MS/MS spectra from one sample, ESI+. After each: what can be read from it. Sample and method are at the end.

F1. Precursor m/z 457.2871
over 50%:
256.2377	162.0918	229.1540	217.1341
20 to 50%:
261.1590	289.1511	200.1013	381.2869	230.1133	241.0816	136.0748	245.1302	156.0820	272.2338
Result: No confident formula. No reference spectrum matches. tR 262 s.

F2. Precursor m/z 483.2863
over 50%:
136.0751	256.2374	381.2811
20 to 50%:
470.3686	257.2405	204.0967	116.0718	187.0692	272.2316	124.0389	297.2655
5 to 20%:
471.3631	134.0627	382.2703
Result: Fragments with one fitting formula: 116.0718 C5H10NO2+. No confident formula. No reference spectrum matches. tR 260 s.

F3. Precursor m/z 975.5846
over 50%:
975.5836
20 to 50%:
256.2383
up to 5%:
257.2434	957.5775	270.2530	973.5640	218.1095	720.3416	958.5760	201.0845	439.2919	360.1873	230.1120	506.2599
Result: Losses from the precursor: H2O to 957.5775. No confident formula. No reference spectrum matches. tR 278 s.

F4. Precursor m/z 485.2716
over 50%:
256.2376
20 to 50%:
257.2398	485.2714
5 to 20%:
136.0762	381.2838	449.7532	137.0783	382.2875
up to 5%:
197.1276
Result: Tentative composition C26H37N4O5+. This scan alone may not settle the call. Estimated probability 0.60. tR 270 s.
Peak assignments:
  136.0762 C8H10NO+
  197.1276 C10H17N2O2+
  256.2376 C14H30N3O+
  382.2875 C24H36N3O+
  485.2714 C26H37N4O5+ (precursor)

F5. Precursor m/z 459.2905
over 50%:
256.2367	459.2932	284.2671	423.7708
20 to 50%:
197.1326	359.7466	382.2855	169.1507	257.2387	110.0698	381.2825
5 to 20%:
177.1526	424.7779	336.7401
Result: No confident formula. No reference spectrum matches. tR 304 s.

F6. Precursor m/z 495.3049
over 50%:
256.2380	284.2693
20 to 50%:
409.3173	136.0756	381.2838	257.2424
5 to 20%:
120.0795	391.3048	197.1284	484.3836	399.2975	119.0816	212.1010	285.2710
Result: No confident formula. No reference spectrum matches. tR 292 s.

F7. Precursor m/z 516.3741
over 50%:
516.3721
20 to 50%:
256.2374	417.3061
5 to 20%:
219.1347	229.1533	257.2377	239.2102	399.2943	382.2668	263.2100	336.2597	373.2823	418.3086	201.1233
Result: Tentative formulas, best first: C30H50N3O4+ (score 0.11, explains 100%). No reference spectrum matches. tR 264 s.

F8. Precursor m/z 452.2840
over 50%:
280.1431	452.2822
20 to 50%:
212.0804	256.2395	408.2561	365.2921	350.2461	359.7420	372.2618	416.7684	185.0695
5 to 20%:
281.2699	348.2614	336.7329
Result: No confident formula. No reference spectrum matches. tR 304 s.

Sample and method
Source given for the study: environmental samples
MS platform: maXis
Preparation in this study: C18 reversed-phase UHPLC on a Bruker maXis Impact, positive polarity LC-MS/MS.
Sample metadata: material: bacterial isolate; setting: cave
Study: Cave Bacteria Metabolic Profiling
